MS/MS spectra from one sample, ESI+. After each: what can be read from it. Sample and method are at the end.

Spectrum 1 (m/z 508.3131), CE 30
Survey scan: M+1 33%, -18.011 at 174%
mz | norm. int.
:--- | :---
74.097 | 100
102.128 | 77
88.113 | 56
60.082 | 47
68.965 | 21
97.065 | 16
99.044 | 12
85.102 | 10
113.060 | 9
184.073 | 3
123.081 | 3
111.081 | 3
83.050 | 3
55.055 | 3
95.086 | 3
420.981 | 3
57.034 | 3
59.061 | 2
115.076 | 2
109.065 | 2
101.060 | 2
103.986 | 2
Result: Low-mass fragments fit 113.060 C6H9O2+, 102.128 C6H16N+, 99.044 C5H7O2+, 97.065 C6H9O+, 88.113 C5H14N+, 85.102 C6H13+, 74.097 C4H12N+, 60.082 C3H10N+. Formula candidates: C24H46NO10+, score 0.42. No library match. tR 3.6 min.

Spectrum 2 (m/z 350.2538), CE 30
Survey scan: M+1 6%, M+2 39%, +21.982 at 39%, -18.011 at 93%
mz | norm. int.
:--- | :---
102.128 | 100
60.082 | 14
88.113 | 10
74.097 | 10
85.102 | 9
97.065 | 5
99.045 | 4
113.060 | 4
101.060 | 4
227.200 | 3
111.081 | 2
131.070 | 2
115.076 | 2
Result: Tentative composition C17H36NO6+. tR 3.6 min.
Fragment ions: 113.060: C6H9O2+; 99.045: C5H7O2+; 97.065: C6H9O+; 85.102: C6H13+

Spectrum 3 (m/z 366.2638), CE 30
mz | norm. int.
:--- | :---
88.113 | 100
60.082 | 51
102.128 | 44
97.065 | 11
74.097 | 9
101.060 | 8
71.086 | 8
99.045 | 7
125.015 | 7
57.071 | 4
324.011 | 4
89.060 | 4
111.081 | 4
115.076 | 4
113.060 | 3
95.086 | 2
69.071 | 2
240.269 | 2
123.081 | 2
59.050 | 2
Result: Tentative composition C21H36NO4+. Another ion of the same compound would help confirm this. The spectrum may be mixed. tR 3.6 min.
Fragment ions: 102.128: C6H16N+; 101.060: C5H9O2+; 99.045: C5H7O2+; 97.065: C6H9O+; 88.113: C5H14N+; 74.097: C4H12N+; 71.086: C5H11+; 60.082: C3H10N+

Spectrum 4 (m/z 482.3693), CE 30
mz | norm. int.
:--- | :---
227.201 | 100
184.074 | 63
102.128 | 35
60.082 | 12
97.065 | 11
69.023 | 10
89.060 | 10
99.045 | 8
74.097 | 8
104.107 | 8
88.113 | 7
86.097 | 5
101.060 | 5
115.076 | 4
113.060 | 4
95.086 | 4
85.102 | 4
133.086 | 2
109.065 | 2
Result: Low-mass fragments fit 104.107 C5H14NO+, 102.128 C6H16N+, 99.045 C5H7O2+, 97.065 C6H9O+, 89.060 C4H9O2+, 88.113 C5H14N+, 86.097 C5H12N+, 74.097 C4H12N+, 60.082 C3H10N+. No confident formula. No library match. The spectrum may be mixed. tR 3.6 min.

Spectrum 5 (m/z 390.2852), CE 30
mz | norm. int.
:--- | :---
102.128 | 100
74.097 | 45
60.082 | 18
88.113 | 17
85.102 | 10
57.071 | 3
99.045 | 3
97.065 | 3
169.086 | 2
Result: Formula candidates: C20H40NO6+, score 0.90. If C20H40NO6+: peaks explained: 102.128 C6H16N+, 88.113 C5H14N+, 85.102 C6H13+, 74.097 C4H12N+, 60.082 C3H10N+. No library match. The spectrum may be mixed. tR 3.6 min.

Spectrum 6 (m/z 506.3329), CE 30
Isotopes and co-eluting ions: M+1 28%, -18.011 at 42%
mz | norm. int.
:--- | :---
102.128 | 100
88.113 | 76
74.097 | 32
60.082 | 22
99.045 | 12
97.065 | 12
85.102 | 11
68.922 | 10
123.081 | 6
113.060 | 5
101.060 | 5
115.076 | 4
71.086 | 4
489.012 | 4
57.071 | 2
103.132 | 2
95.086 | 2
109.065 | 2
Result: Formula candidates: C25H48NO9+, score 0.83. If C25H48NO9+: fragment formulas: 123.081 C8H11O+, 113.060 C6H9O2+, 101.060 C5H9O2+, 99.045 C5H7O2+, 97.065 C6H9O+, 85.102 C6H13+. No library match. tR 3.6 min.

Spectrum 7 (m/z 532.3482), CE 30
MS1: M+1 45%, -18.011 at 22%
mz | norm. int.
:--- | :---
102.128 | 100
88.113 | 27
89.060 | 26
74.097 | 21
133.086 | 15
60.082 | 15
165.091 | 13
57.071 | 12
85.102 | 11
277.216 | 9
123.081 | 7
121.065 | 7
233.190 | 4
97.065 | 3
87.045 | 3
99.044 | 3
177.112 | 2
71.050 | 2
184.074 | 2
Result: Tentative composition C27H50NO9+. The call may need more than this one scan. tR 3.6 min.
Fragment ions: 277.216: C18H29O2+; 165.091: C10H13O2+; 133.086: C6H13O3+; 123.081: C8H11O+; 121.065: C8H9O+; 89.060: C4H9O2+; 85.102: C6H13+; 57.071: C4H9+

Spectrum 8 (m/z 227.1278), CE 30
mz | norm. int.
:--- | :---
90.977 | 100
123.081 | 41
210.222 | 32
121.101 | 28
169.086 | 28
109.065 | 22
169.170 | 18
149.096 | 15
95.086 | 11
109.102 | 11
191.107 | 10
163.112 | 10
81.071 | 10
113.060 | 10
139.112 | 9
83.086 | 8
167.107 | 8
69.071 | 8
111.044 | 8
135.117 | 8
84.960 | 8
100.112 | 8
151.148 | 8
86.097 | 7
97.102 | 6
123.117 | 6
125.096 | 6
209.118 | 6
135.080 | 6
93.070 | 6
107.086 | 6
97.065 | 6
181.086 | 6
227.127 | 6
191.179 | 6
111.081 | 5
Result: C12H19O4+; most likely C12H18O4 as [M+H]+. No structure assigned. The spectrum may be mixed. tR 3.6 min.
Fragment ions: 227.127: C12H19O4+ precursor; 209.118: C12H17O3+ (H2O lost); 191.107: C12H15O2+ (2 H2O lost); 181.086: C10H13O3+ (C2H6O lost); 169.086: C9H13O3+ (C3H6O lost); 167.107: C10H15O2+ (C2H4O2 lost); 163.112: C11H15O+ (CH2O2 + H2O lost); 149.096: C10H13O+ (C2H6O3 lost); 139.112: C9H15O+ (C3H4O3 lost); 135.117: C10H15+ (C2H4O4 lost); 135.080: C9H11O+ (C3H8O3 lost); 125.096: C8H13O+; 123.117: C9H15+; 123.081: C8H11O+; 121.101: C9H13+; 113.060: C6H9O2+; 111.081: C7H11O+; 111.044: C6H7O2+; 109.102: C8H13+; 109.065: C7H9O+; 107.086: C8H11+; 97.102: C7H13+; 97.065: C6H9O+; 95.086: C7H11+; 93.070: C7H9+; 83.086: C6H11+; 81.071: C6H9+; 69.071: C5H9+

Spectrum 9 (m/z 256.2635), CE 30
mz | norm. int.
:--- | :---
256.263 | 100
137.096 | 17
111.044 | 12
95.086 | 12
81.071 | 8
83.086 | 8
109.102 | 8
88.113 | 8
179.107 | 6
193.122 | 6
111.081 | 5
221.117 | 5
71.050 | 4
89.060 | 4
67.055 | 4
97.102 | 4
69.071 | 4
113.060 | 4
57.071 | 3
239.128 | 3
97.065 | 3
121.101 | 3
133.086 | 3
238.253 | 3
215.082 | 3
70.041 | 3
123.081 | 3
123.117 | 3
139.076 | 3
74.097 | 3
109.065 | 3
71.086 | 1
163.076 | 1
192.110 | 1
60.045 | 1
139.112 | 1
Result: The ion is C16H34NO+. The spectrum may be mixed. tR 3.6 min.
Fragment ions: 256.263: C16H34NO+ precursor; 238.253: C16H32N+ (H2O lost); 139.112: C9H15O+; 123.117: C9H15+; 121.101: C9H13+; 111.081: C7H11O+; 109.102: C8H13+; 97.102: C7H13+; 97.065: C6H9O+; 95.086: C7H11+; 83.086: C6H11+; 81.071: C6H9+; 71.086: C5H11+; 71.050: C4H7O+; 69.071: C5H9+; 67.055: C5H7+; 57.071: C4H9+

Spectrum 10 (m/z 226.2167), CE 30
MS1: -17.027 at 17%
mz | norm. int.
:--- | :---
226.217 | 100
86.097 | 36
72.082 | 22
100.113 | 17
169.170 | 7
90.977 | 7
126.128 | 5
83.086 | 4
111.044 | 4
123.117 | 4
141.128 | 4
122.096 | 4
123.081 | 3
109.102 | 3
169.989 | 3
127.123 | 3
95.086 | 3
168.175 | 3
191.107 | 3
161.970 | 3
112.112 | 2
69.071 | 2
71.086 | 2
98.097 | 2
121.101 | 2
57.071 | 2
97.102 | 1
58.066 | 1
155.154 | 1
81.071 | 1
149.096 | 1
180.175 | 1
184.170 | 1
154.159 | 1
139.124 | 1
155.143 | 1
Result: C14H28NO+; most likely C14H27NO as [M+H]+. No structure assigned. tR 3.7 min.
Fragment ions: 226.217: C14H28NO+ precursor; 168.175: C11H22N+ (C3H6O lost); 141.128: C9H17O+ (C5H11N lost); 126.128: C8H16N+; 123.117: C9H15+; 123.081: C8H11O+; 122.096: C8H12N+; 121.101: C9H13+; 112.112: C7H14N+; 109.102: C8H13+; 100.113: C6H14N+; 98.097: C6H12N+; 97.102: C7H13+; 95.086: C7H11+; 86.097: C5H12N+; 83.086: C6H11+; 72.082: C4H10N+; 71.086: C5H11+; 69.071: C5H9+; 57.071: C4H9+

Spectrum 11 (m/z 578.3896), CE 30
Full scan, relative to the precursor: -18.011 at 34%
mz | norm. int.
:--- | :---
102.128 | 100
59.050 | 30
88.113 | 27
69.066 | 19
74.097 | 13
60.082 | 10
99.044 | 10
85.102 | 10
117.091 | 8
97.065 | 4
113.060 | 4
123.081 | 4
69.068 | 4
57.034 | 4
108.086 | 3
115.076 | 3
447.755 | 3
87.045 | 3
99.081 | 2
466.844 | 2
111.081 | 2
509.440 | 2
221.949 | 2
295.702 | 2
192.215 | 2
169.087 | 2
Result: Low-mass fragments fit 117.091 C6H13O2+, 102.128 C6H16N+, 99.044 C5H7O2+, 88.113 C5H14N+, 85.102 C6H13+, 74.097 C4H12N+, 60.082 C3H10N+, 59.050 C3H7O+. Formula candidates: C29H56NO10+, score 0.49. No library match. tR 3.7 min.

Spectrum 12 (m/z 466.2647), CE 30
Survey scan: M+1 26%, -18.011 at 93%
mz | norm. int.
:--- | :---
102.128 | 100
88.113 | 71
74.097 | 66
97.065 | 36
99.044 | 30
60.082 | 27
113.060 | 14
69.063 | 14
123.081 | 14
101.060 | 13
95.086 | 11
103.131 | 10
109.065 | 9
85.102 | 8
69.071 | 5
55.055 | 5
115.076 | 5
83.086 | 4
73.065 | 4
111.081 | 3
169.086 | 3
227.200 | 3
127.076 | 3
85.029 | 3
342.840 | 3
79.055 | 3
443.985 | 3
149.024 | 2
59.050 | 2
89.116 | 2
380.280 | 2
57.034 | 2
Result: Formula candidates: C21H40NO10+, score 0.83. If C21H40NO10+: assigned ions: 123.081 C8H11O+, 115.076 C6H11O2+, 113.060 C6H9O2+, 109.065 C7H9O+, 101.060 C5H9O2+, 99.044 C5H7O2+, 97.065 C6H9O+, 95.086 C7H11+, 85.102 C6H13+, 69.071 C5H9+, 55.055 C4H7+. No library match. tR 3.7 min.

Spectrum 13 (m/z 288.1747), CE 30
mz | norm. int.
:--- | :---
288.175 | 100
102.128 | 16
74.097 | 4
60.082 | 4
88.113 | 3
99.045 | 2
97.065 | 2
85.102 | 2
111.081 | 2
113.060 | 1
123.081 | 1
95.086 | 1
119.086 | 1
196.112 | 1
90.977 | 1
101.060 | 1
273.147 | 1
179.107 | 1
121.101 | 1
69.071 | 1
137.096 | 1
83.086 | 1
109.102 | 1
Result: Formula candidates: C21H22N+, score 0.63; C13H26N3O2S+, score 0.37. If C21H22N+: fragment formulas: 196.112 C14H14N+, 119.086 C9H11+, 95.086 C7H11+, 88.113 C5H14N+, 85.102 C6H13+, 74.097 C4H12N+, 60.082 C3H10N+. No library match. The spectrum may be mixed. tR 3.7 min.

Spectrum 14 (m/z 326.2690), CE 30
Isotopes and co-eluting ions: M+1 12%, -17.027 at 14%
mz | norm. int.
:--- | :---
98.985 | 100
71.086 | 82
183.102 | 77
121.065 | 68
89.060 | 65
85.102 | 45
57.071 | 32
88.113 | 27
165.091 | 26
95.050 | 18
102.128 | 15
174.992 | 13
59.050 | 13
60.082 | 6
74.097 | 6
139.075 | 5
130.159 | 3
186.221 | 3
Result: The ion is C19H36NO3+. tR 3.8 min.
Fragment ions: 183.102: C10H15O3+; 165.091: C10H13O2+; 139.075: C8H11O2+; 121.065: C8H9O+; 95.050: C6H7O+; 85.102: C6H13+; 71.086: C5H11+; 59.050: C3H7O+; 57.071: C4H9+

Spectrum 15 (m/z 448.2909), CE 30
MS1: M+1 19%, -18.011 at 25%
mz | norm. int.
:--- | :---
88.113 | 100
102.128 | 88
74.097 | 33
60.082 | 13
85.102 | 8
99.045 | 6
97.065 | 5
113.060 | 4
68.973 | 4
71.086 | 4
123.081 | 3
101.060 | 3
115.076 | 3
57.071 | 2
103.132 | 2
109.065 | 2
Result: Formula candidates: C22H42NO8+, score 0.83. If C22H42NO8+: peaks explained: 99.045 C5H7O2+, 97.065 C6H9O+, 85.102 C6H13+. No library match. tR 3.8 min.

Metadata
Source: Homo sapiens
Mass spectrometer: Thermo Q Exactive Orbitrap
Preparation in this study: Cells scraped, lipids extracted with methanol/MTBE/water, upper phase dried; reversed-phase C18 LC on Thermo Q Exactive Orbitrap with positive/negative polarity switching.
Material: pancreatic cancer cells
Strain: MiaPaCa-2
Extract: methanol/MTBE/water lipid extraction (upper MTBE phase)
Sample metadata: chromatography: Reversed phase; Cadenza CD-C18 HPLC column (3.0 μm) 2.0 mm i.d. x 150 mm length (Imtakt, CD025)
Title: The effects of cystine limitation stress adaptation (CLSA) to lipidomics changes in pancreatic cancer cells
